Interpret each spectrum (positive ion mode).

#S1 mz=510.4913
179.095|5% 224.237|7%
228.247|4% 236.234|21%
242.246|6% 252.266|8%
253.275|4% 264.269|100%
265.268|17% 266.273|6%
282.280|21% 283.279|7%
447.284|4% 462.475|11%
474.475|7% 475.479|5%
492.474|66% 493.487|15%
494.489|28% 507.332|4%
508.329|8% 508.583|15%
A weak lead: Cer 32:1;O2, C32H63NO3, [M+H]+. Observed at 561 s.
Peak assignments: 224.237 C15H30N+; 242.246 C15H32NO+; 252.266 C17H34N+; 264.269 C18H34N+; 282.280 C18H36NO+; 492.474 C32H62NO2+ loss of H2O

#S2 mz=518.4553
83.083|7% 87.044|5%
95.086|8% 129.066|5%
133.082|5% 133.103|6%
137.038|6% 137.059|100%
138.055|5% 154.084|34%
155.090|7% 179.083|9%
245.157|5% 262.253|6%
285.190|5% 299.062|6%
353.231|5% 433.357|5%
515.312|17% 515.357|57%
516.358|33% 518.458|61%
Ion formula C33H60NO3+; adduct and structure open. Observed at 558 s.

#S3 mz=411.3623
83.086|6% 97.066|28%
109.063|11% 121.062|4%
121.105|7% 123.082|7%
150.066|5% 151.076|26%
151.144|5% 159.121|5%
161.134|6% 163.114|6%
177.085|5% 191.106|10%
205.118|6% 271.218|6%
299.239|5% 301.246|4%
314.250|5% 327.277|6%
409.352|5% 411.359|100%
Ion formula probably C29H47O+. Observed at 567 s.

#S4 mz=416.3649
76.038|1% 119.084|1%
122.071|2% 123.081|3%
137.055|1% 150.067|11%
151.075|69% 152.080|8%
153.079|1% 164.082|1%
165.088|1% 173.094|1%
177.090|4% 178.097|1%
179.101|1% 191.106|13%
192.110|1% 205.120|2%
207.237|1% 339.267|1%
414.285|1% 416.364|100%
Candidate ion formulas, none certain: C24H51NO2P+, score 0.09. Observed at 565 s.

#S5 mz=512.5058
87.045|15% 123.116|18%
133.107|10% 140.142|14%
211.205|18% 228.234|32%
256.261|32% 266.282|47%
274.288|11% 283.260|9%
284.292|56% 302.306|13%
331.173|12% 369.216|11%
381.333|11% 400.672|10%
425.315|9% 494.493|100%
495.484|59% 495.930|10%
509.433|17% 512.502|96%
A weak lead: Cer 32:0;O2, C32H65NO3, [M+H]+. Observed at 571 s.
Peak assignments: 87.045 C4H7O2+; 123.116 C9H15+; 140.142 C9H18N+; 211.205 C14H27O+; 266.282 C18H36N+; 283.260 C18H35O2+; 284.292 C18H38NO+; 302.306 C18H40NO2+; 494.493 C32H64NO2+ loss of H2O; 512.502 precursor

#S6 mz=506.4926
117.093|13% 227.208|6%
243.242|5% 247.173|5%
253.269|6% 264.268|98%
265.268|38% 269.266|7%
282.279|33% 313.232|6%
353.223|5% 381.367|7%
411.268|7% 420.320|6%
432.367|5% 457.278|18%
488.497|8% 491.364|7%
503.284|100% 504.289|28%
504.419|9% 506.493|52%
Ion formula probably C33H64NO2+. Observed at 569 s.

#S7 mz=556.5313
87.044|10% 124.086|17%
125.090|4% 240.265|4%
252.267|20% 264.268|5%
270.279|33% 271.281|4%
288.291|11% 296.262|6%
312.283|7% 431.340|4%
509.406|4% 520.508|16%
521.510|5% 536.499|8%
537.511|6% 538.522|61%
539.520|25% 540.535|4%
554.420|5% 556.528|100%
Ion formula C34H70NO4+; adduct and structure open. Observed at 556 s.

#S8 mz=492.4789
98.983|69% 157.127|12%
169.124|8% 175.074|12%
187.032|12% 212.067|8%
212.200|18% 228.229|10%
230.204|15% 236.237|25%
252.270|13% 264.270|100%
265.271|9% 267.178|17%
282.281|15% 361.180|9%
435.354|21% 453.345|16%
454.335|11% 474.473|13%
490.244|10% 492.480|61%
Ion formula C32H62NO2+; adduct and structure open. A better scan would help confirm this. Observed at 560 s.

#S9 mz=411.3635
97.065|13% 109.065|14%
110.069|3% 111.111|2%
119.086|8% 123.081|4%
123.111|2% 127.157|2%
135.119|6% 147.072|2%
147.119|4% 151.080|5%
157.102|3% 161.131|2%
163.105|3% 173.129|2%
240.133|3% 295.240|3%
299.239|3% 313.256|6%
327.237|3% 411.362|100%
Ion formula probably C29H47O+. A better scan would help confirm this. Observed at 566 s.

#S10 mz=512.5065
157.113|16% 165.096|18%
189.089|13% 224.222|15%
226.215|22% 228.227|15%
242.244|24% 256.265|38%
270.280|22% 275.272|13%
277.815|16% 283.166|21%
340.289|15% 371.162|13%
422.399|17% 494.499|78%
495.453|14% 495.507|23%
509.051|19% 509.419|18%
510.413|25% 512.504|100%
Ion formula C32H66NO3+; adduct and structure open. A better scan would help confirm this. Some main peaks are unassigned, so the spectrum may be mixed. Observed at 567 s.

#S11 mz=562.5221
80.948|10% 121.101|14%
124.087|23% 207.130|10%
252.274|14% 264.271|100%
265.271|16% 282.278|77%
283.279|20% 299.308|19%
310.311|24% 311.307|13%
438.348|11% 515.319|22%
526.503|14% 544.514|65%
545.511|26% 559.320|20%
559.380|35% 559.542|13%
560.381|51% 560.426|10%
Ion formula C36H68NO3+; adduct and structure open. A better scan would help confirm this. Observed at 569 s.

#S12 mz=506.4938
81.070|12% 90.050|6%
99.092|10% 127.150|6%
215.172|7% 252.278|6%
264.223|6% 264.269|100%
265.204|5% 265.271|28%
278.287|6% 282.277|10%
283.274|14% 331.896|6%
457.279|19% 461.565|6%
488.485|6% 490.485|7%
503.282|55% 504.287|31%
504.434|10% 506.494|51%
Ion formula probably C33H64NO2+. Observed at 571 s.

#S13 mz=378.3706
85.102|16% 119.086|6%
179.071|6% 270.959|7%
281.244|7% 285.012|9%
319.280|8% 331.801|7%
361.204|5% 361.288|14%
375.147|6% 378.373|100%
Ion formula probably C25H48NO+. A better scan would help confirm this. Observed at 560 s.

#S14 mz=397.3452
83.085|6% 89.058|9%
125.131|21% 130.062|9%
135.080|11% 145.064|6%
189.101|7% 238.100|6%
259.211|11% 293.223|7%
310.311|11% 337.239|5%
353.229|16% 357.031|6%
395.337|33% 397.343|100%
Ion formula probably C28H45O+. A better scan would help confirm this. Observed at 562 s.

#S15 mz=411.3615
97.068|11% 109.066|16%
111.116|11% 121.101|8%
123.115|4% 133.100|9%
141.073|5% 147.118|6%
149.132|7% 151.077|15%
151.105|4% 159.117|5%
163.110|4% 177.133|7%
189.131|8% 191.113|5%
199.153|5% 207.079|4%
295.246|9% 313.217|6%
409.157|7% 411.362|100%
Ion formula probably C29H47O+. A better scan would help confirm this. Observed at 564 s.

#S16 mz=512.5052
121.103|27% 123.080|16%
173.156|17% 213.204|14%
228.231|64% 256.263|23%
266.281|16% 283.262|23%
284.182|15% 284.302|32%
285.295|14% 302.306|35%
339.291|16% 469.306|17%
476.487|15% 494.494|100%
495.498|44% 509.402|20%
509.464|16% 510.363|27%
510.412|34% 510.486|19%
Candidate ion formulas, none certain: C32H66NO3+, score 0.84. If right, neutral C32H65NO3, [M+H]+. Under C32H66NO3+: assigned ions: 494.494 C32H64NO2+, 302.306 C18H40NO2+, 283.262 C18H35O2+, 256.263 C16H34NO+, 228.231 C14H30NO+, 123.080 C8H11O+. Mass differences fit H2O to 494.494. Observed at 572 s.

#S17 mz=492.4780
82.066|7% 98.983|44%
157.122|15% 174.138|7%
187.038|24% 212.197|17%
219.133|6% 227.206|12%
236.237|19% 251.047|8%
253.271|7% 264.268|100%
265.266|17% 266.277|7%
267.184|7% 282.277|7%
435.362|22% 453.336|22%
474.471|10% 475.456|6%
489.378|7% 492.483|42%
Ion formula probably C32H62NO2+. Observed at 559 s.

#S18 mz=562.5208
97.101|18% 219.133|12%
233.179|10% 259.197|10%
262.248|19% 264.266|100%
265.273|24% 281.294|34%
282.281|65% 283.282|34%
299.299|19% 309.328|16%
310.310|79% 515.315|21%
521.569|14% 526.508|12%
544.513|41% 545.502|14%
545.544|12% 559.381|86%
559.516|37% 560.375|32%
Ion formula C36H68NO3+; adduct and structure open. A better scan would help confirm this. Observed at 570 s.

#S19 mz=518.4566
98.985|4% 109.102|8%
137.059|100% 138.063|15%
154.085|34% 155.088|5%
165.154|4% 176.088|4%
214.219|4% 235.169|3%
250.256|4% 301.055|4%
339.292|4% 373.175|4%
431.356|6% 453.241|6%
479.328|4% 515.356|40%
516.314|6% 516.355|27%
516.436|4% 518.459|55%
Ion formula C33H60NO3+; adduct and structure open. Observed at 557 s.

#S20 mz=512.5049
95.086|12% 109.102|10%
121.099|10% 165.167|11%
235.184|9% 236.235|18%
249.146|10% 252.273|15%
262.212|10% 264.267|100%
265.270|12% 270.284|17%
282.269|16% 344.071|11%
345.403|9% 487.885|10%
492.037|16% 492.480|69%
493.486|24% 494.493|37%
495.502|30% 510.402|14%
A weak lead: Cer 32:0;O2, C32H65NO3, [M+H]+. Observed at 563 s.
Peak assignments: 95.086 C7H11+; 236.235 C16H30N+; 264.267 C18H34N+; 494.493 C32H64NO2+ loss of H2O

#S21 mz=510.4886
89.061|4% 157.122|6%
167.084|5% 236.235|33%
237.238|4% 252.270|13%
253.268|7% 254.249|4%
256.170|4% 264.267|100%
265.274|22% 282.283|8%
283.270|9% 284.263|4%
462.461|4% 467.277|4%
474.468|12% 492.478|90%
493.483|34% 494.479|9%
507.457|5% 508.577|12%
A weak lead: Cer 32:1;O2, C32H63NO3, [M+H]+. Observed at 558 s.
Peak assignments: 157.122 C9H17O2+; 236.235 C16H30N+; 252.270 C17H34N+; 264.267 C18H34N+; 474.468 C32H60NO+ loss of 2 H2O; 492.478 C32H62NO2+ loss of H2O

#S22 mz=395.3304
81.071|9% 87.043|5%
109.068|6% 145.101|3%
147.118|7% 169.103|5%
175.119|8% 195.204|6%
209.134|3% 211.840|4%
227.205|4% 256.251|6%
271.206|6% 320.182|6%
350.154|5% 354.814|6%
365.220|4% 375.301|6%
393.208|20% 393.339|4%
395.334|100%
Small ions: 145.101 C11H13+, 87.043 C4H7O2+. Observed at 557 s.

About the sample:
Species: Homo sapiens
MS platform: maXis impact HD
Sample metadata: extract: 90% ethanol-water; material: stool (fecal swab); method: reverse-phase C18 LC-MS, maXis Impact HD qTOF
Project: American Gut Phase 1 - Metabolomics
Keywords: human, stool, fecal, metabolome
MassIVE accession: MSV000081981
